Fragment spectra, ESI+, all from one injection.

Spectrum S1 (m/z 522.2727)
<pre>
m/z 85.0286 (100) = C4H5O2+
m/z 97.0285 (67) = C5H5O2+
m/z 91.0390 (67) = C3H7O3+
m/z 145.0496 (45) = C6H9O4+
m/z 127.0390 (41) = C6H7O3+
m/z 163.0602 (16) = C6H11O5+
m/z 99.0441 (14) = C5H7O2+
m/z 185.0265 (10) = C8H9O3S+
m/z 360.2206 (5) = C18H34NO4S+
m/z 95.0855 (5) = C7H11+
m/z 89.0598 (5) = C4H9O2+
m/z 115.0388 (5) = C5H7O3+
m/z 325.1833 (4) = C18H29O3S+
m/z 180.0868 (4) = C6H14NO5+
</pre>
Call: Likely formula C24H40O9S ([M+NH4]+, ion C24H44NO9S+). tR 482 s.

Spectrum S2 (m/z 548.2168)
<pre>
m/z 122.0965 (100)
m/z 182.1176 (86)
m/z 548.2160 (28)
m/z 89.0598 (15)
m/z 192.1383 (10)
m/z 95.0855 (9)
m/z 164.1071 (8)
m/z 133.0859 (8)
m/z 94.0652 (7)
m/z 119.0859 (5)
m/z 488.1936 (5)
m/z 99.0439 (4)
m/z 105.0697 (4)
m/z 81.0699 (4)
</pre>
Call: Small ions: 164.1071 C10H14NO+, 133.0859 C6H13O3+, 122.0965 C8H12N+, 119.0859 C9H11+, 95.0855 C7H11+, 94.0652 C6H8N+, 89.0598 C4H9O2+. Ranked ion formulas (unconfirmed): C24H38NO11S+ (100% of fragment height); C20H38NO16+ (96% of fragment height). tR 475 s.

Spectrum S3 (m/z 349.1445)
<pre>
m/z 349.1440 (100) = C17H26NaO4S+ precursor
m/z 331.1907 (18)
m/z 313.1799 (14)
m/z 285.1843 (10)
m/z 107.0855 (9) = C8H11+
m/z 119.0857 (8) = C9H11+
m/z 95.0855 (7) = C7H11+
m/z 145.1012 (7) = C11H13+
m/z 133.1013 (7) = C10H13+
m/z 93.0699 (7) = C7H9+
m/z 81.0701 (7) = C6H9+
m/z 109.1014 (7) = C8H13+
m/z 171.1168 (6) = C13H15+
m/z 135.0806 (6) = C9H11O+
</pre>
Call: Likely formula C17H26O4S ([M+Na]+, ion C17H26NaO4S+). This ion alone may not settle the call. tR 510 s.

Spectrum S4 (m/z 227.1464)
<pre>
m/z 227.1465 (100) = C13H23OS+ precursor
m/z 95.0855 (11) = C7H11+
m/z 100.1121 (9)
m/z 177.1638 (7) = C13H21+ (loss of H2OS)
m/z 121.1012 (5) = C9H13+
m/z 81.0701 (5) = C6H9+
m/z 101.1154 (5)
m/z 109.1012 (4) = C8H13+
m/z 107.0855 (3) = C8H11+
m/z 135.1168 (3) = C10H15+ (loss of C3H8OS)
m/z 93.0699 (2) = C7H9+
m/z 153.0910 (2)
m/z 169.1224 (2)
m/z 102.1187 (2)
</pre>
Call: Likely formula C13H22OS ([M+H]+, ion C13H23OS+). This scan alone may not settle the call. tR 514 s.

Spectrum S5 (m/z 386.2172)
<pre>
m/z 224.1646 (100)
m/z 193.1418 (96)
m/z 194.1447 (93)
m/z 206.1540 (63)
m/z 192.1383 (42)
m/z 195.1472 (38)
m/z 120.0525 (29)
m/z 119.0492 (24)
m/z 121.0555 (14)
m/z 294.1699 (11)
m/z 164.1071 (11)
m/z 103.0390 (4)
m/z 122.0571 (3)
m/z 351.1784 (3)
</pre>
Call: Composition C19H32NO7+; not identified further. This scan alone may not settle the call. tR 475 s.

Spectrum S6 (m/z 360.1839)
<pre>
m/z 185.0267 (100) = C8H9O3S+
m/z 199.0423 (49) = C9H11O3S+
m/z 171.0110 (44) = C7H7O3S+
m/z 213.0579 (41) = C10H13O3S+
m/z 329.1418 (41) = C16H25O5S+ (loss of CH5N)
m/z 212.1559 (31) = C16H20+•
m/z 85.1013 (20) = C6H13+
m/z 227.0737 (17) = C11H15O3S+
m/z 131.0856 (14) = C10H11+
m/z 293.1204 (12) = C16H21O3S+ (loss of CH9NO2)
m/z 241.0894 (11) = C12H17O3S+
m/z 195.0474 (11) = C10H11O2S+
m/z 311.1306 (10) = C16H23O4S+ (loss of CH7NO)
m/z 255.1050 (10) = C13H19O3S+
</pre>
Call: Tentative composition C17H30NO5S+. tR 536 s.

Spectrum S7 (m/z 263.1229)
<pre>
m/z 95.0855 (100) = C7H11+
m/z 263.1231 (98) = C13H24ClOS+ precursor
m/z 177.1638 (79) = C13H21+ (loss of H3ClOS)
m/z 81.0701 (76) = C6H9+
m/z 227.1463 (72) = C13H23OS+ (loss of HCl)
m/z 121.1012 (64) = C9H13+
m/z 107.0855 (51) = C8H11+
m/z 93.0699 (39) = C7H9+
m/z 109.1012 (37) = C8H13+
m/z 117.0369 (37) = C5H9OS+
m/z 137.1326 (31) = C10H17+
m/z 135.1168 (30) = C10H15+
m/z 77.0058 (29) = C2H5OS+
m/z 245.1539 (24)
</pre>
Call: Tentative composition C13H24ClOS+. tR 534 s.

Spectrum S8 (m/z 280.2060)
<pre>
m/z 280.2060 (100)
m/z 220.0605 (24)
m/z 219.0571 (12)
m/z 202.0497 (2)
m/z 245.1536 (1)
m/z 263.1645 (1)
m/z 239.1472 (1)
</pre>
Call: Tentative composition C20H26N+. This scan alone may not settle the call. tR 509 s.

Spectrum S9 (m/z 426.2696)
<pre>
m/z 101.0598 (100) = C5H9O2+
m/z 89.0597 (78) = C4H9O2+
m/z 173.0812 (70) = C8H13O4+
m/z 391.1700 (55)
m/z 155.0703 (51) = C8H11O3+
m/z 133.0859 (47) = C6H13O3+
m/z 137.0960 (46) = C9H13O+
m/z 81.0700 (46) = C6H9+
m/z 95.0855 (43) = C7H11+
m/z 109.1012 (40) = C8H13+
m/z 87.0442 (35) = C4H7O2+
m/z 391.2191 (35)
m/z 107.0856 (35) = C8H11+
m/z 100.0520 (33)
</pre>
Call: Tentative composition C19H40NO9+. The call may need more than this one scan. tR 476 s.

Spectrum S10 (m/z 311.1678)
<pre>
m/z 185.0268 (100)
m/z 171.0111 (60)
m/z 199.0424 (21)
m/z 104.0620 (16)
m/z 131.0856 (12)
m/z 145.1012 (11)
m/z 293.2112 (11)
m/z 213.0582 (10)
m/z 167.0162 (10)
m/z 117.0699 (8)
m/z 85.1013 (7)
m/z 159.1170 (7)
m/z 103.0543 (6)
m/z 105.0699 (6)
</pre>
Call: Ranked ion formulas (unconfirmed): C17H27O3S+ (95% of fragment height). If C17H27O3S+: peaks explained: 213.0582 C10H13O3S+, 199.0424 C9H11O3S+, 185.0268 C8H9O3S+, 171.0111 C7H7O3S+, 167.0162 C8H7O2S+, 159.1170 C12H15+, 145.1012 C11H13+, 131.0856 C10H11+, 117.0699 C9H9+, 105.0699 C8H9+, 103.0543 C8H7+, 85.1013 C6H13+. tR 488 s.

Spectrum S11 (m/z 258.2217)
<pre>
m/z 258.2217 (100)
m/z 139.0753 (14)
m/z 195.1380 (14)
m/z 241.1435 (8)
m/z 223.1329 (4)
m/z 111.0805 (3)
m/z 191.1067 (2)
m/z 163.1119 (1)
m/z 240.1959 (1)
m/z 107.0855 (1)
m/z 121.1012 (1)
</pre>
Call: No confident match or formula. tR 495 s.

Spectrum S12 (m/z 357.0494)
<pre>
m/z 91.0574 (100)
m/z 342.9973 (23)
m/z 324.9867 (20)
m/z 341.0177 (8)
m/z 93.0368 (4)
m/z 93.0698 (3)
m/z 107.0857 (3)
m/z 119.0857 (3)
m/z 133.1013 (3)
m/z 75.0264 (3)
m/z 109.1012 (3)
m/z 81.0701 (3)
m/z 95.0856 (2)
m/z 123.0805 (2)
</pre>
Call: Ranked ion formulas (unconfirmed): C15H18ClN2O2S2+ (78% of fragment height). tR 484 s.

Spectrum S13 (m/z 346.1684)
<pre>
m/z 185.0267 (100) = C8H9O3S+
m/z 199.0423 (41) = C9H11O3S+
m/z 171.0111 (36) = C7H7O3S+
m/z 213.0580 (29) = C10H13O3S+
m/z 227.0737 (16) = C11H15O3S+
m/z 241.0894 (15) = C12H17O3S+
m/z 255.1049 (14) = C13H19O3S+ (loss of C3H9NO2)
m/z 315.1261 (14) = C15H23O5S+ (loss of CH5N)
m/z 198.1403 (13) = C15H18+•
m/z 85.1013 (13) = C6H13+
m/z 145.1012 (8) = C11H13+
m/z 195.0475 (8)
m/z 131.0856 (8) = C10H11+
m/z 209.0632 (7)
</pre>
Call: Likely formula C16H24O5S ([M+NH4]+, ion C16H28NO5S+). tR 492 s.

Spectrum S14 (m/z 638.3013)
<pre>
m/z 155.0703 (100) = C8H11O3+
m/z 87.0441 (31) = C4H7O2+
m/z 259.1177 (25) = C12H19O6+
m/z 173.0813 (18) = C8H13O4+
m/z 345.1545 (15) = C16H25O8+
m/z 241.1067 (12) = C12H17O5+
m/z 99.0443 (8) = C5H7O2+
m/z 191.0914 (6) = C8H15O5+
m/z 363.1649 (6) = C16H27O9+
m/z 277.1281 (6) = C12H21O7+
m/z 105.0545 (5) = C4H9O3+
m/z 89.0597 (4)
m/z 431.1910 (4)
m/z 81.0702 (4)
</pre>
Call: Likely CC(O)CC(=O)OC(C)CC(=O)OC(C)CC(=O)OC(C)CC(=O)OC(C)CC(=O)OC(C)CC(=O)OC(C)CC(=O)O (C28H44O15, [M+NH4]+). Class: Carboxylic acids and derivatives. tR 536 s.
Candidates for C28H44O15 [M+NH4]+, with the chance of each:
- CC(O)CC(=O)OC(C)CC(=O)OC(C)CC(=O)OC(C)CC(=O)OC(C)CC(=O)OC(C)CC(=O)OC(C)CC(=O)O 73%
- none of these 27%

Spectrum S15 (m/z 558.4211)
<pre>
m/z 117.0910 (100) = C6H13O2+
m/z 175.1329 (41) = C9H19O3+
m/z 115.0754 (18) = C6H11O2+
m/z 233.1746 (16) = C12H25O4+
m/z 87.0441 (11) = C4H7O2+
m/z 99.0441 (8) = C5H7O2+
m/z 89.0598 (7) = C4H9O2+
m/z 99.0803 (5) = C6H11O+
m/z 133.0861 (5) = C6H13O3+
m/z 97.0649 (4) = C6H9O+
m/z 101.0961 (4) = C6H13O+
m/z 291.2171 (3)
m/z 124.0395 (3)
m/z 251.1849 (3)
</pre>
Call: Tentatively PPG (9), CC(O)COC(C)COC(C)COC(C)COC(C)COC(C)COC(C)COC(C)COC(C)CO (C27H56O10, [M+NH4]+). Class: Organooxygen compounds. tR 518 s.
Candidates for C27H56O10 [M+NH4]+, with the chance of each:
- PPG (9), CC(O)COC(C)COC(C)COC(C)COC(C)COC(C)COC(C)COC(C)COC(C)CO 65%
- none of these 35%

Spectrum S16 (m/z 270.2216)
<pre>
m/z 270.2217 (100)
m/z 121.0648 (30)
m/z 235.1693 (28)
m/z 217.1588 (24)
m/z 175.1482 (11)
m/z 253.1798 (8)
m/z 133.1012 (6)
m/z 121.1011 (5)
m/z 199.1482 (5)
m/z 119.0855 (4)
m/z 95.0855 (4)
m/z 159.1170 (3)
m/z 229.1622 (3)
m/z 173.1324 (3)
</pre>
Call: Small ions: 173.1324 C13H17+, 159.1170 C12H15+, 133.1012 C10H13+, 121.1011 C9H13+, 119.0855 C9H11+, 95.0855 C7H11+. tR 529 s.

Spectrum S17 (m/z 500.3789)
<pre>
m/z 117.0911 (100) = C6H13O2+
m/z 175.1331 (42) = C9H19O3+
m/z 115.0754 (21) = C6H11O2+
m/z 233.1752 (18) = C12H25O4+
m/z 89.0599 (11) = C4H9O2+
m/z 99.0805 (9) = C6H11O+
m/z 99.0441 (8) = C5H7O2+
m/z 97.0651 (8) = C6H9O+
m/z 117.0548 (8) = C5H9O3+
m/z 81.0701 (8) = C6H9+
m/z 95.0855 (8) = C7H11+
m/z 107.0855 (8) = C8H11+
m/z 133.1013 (7) = C10H13+
m/z 93.0702 (7) = C7H9+
</pre>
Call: Tentatively PPG (8), CC(O)COC(C)COC(C)COC(C)COC(C)COC(C)COC(C)COC(C)CO or a related isomer (C24H50O9, [M+NH4]+). This scan alone may not settle the call. tR 480 s.
Candidates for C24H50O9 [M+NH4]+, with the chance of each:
- PPG (8), CC(O)COC(C)COC(C)COC(C)COC(C)COC(C)COC(C)COC(C)CO 15%
- OCCCOCCCOCCCOCCCOCCCOCCCOCCCOCCCO 3%
- none of these 82%

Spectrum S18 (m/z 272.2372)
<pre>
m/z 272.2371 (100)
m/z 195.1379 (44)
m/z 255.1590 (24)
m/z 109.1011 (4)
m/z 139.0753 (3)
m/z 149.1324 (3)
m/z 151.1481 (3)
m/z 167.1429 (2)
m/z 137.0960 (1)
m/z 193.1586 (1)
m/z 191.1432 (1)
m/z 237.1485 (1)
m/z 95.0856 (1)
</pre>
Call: Small ions: 151.1481 C11H19+, 149.1324 C11H17+, 109.1011 C8H13+. tR 515 s.

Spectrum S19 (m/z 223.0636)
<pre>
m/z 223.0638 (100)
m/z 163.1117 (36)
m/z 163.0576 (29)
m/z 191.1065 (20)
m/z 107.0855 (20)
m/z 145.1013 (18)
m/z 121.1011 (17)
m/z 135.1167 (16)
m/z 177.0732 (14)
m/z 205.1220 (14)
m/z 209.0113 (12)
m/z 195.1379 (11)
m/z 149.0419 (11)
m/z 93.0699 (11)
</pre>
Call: Small ions: 107.0855 C8H11+, 93.0699 C7H9+. tR 501 s.

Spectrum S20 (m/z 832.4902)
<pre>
m/z 99.0441 (100) = C5H7O2+
m/z 89.0598 (21) = C4H9O2+
m/z 133.0860 (18) = C6H13O3+
m/z 143.0703 (5) = C7H11O3+
m/z 87.0442 (4)
m/z 99.0804 (3)
m/z 177.1121 (2)
</pre>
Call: Likely formula C38H70O18 ([M+NH4]+, ion C38H74NO18+). tR 523 s.

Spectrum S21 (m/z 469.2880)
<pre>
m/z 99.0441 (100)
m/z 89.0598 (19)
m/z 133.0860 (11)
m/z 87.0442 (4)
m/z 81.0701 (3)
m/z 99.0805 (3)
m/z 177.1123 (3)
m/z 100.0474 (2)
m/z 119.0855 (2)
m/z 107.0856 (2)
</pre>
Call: Small ions: 133.0860 C6H13O3+, 99.0441 C5H7O2+, 89.0598 C4H9O2+. tR 519 s.

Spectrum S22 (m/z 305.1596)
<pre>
m/z 129.0182 (100) = C5H5O4+
m/z 185.0809 (38) = C9H13O4+
m/z 157.0132 (12) = C6H5O5+
m/z 139.0026 (7)
m/z 111.0077 (4) = C5H3O3+
m/z 287.1642 (3)
m/z 147.0288 (2)
m/z 107.0854 (2)
m/z 159.1169 (2)
m/z 245.1538 (2)
</pre>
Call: Tentatively 1,3-Dibutyl citrate, CCCCOC(=O)CC(O)(CC(=O)OCCCC)C(=O)O or a related isomer (C14H24O7, [M+H]+). tR 524 s.

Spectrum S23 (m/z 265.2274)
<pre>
m/z 192.1383 (100) = C12H18NO+ (loss of C4H11N)
m/z 119.0491 (26) = C8H7O+
m/z 247.1327 (19)
m/z 219.1379 (10)
m/z 159.1169 (10)
m/z 205.1222 (7)
m/z 229.1228 (7)
m/z 119.0856 (6) = C9H11+
m/z 247.1691 (6)
m/z 121.1010 (6) = C9H13+
m/z 107.0854 (6) = C8H11+
m/z 145.1014 (6) = C11H13+
m/z 201.1275 (6)
m/z 173.1324 (5) = C13H17+ (loss of C3H12N2O)
</pre>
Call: Tentative composition C16H29N2O+. The call may need more than this one scan. tR 475 s.

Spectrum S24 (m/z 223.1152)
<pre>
m/z 223.1149 (100) = C13H19OS+ precursor
m/z 163.0577 (95) = C10H11S+ (loss of C3H8O)
m/z 177.0733 (67) = C11H13S+ (loss of C2H6O)
m/z 149.0235 (42)
m/z 172.1247 (37) = C13H16+•
m/z 107.0856 (27) = C8H11+
m/z 125.0962 (22) = C8H13O+ (loss of C5H6S)
m/z 205.1044 (18) = C13H17S+ (loss of H2O)
m/z 205.1225 (15)
m/z 181.1223 (15)
m/z 163.1117 (14) = C11H15O+ (loss of C2H4S)
m/z 151.0577 (13) = C9H11S+ (loss of C4H8O)
m/z 176.0655 (12) = C11H12S+•
m/z 159.1170 (9) = C12H15+ (loss of CH4OS)
</pre>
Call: Composition C13H19OS+; not identified further. This scan alone may not settle the call. tR 484 s.

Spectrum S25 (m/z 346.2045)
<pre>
m/z 185.0267 (100) = C8H9O3S+
m/z 199.0423 (39)
m/z 171.0110 (32) = C7H7O3S+
m/z 213.0580 (26)
m/z 227.0736 (14)
m/z 241.0894 (14)
m/z 255.1050 (13)
m/z 311.1482 (13)
m/z 85.1012 (11) = C6H13+
m/z 145.1012 (8) = C11H13+
m/z 107.0491 (8) = C7H7O+
m/z 131.0856 (7) = C10H11+
m/z 195.0475 (7)
m/z 209.0631 (6)
</pre>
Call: Tentative composition C17H32NO4S+. tR 498 s.

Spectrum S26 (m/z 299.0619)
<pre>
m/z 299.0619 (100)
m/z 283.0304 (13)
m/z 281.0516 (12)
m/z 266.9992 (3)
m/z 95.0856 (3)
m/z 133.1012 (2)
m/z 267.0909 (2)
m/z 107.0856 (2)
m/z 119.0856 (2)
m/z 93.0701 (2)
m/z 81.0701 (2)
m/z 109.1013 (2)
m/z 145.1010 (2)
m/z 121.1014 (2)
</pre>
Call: Losses from the precursor: H2O to 281.0516. Small ions: 95.0856 C7H11+, 93.0701 C7H9+, 81.0701 C6H9+. tR 486 s.

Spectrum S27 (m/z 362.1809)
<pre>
m/z 155.0703 (100) = C8H11O3+
m/z 345.1544 (24) = C16H25O8+ (loss of NH3)
m/z 259.1176 (18) = C12H19O6+
m/z 87.0441 (17) = C4H7O2+
m/z 173.0810 (9) = C8H13O4+
m/z 241.1065 (8) = C12H17O5+
m/z 327.1590 (5)
m/z 143.0703 (4) = C7H11O3+
m/z 107.0857 (3)
m/z 299.1640 (2)
m/z 95.0855 (2)
m/z 344.1907 (2)
m/z 81.0701 (2)
m/z 109.1012 (2)
</pre>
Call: Tentatively CC1CC(=O)OC(C)CC(=O)OC(C)CC(=O)OC(C)CC(=O)O1 (C16H24O8, [M+NH4]+). tR 495 s.
Candidates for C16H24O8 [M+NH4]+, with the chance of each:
- CC1CC(=O)OC(C)CC(=O)OC(C)CC(=O)OC(C)CC(=O)O1 53%
- none of these 47%

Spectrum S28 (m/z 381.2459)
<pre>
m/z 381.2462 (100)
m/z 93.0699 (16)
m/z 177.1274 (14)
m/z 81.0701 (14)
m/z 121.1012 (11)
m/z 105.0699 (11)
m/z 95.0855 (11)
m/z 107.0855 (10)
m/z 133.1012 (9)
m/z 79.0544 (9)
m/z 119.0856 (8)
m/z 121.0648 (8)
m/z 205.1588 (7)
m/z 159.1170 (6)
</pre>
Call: Ranked ion formulas (unconfirmed): C22H37O3S+ (100% of fragment height). If C22H37O3S+: fragments: 205.1588 C14H21O+, 177.1274 C12H17O+, 159.1170 C12H15+, 133.1012 C10H13+, 121.1012 C9H13+, 121.0648 C8H9O+, 119.0856 C9H11+, 107.0855 C8H11+, 105.0699 C8H9+, 95.0855 C7H11+, 93.0699 C7H9+, 81.0701 C6H9+, 79.0544 C6H7+. tR 496 s.

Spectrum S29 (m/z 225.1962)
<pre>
m/z 225.1963 (100) = C13H25N2O+ precursor
m/z 100.1121 (39) = C6H14N+
m/z 149.0598 (12)
m/z 143.1179 (7) = C7H15N2O+ (loss of C6H10)
m/z 83.0856 (6) = C6H11+
m/z 105.0336 (5) = C7H5O+
m/z 147.1170 (4) = C11H15+ (loss of C2H10N2O)
m/z 165.1276 (3) = C11H17O+ (loss of C2H8N2)
m/z 193.1226 (3)
m/z 207.1375 (3)
m/z 119.0856 (3) = C9H11+
m/z 95.0855 (3) = C7H11+
m/z 109.1012 (3) = C8H13+
m/z 107.0856 (3) = C8H11+
</pre>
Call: Tentatively Dicyclohexylurea, O=C(NC1CCCCC1)NC1CCCCC1 or a related isomer (C13H24N2O, [M+H]+). tR 521 s.
Candidates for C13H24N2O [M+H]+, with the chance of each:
- Dicyclohexylurea, O=C(NC1CCCCC1)NC1CCCCC1 23%
- none of these 77%

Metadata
Source given for the study: environmental samples
MS platform: Q Exactive
Study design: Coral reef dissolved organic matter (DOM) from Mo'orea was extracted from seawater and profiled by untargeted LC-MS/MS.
Material: seawater DOM (PPL extract)
Setting: coral reef, Mo'orea
Method: Q Exactive LC-MS/MS, PPL extract
Data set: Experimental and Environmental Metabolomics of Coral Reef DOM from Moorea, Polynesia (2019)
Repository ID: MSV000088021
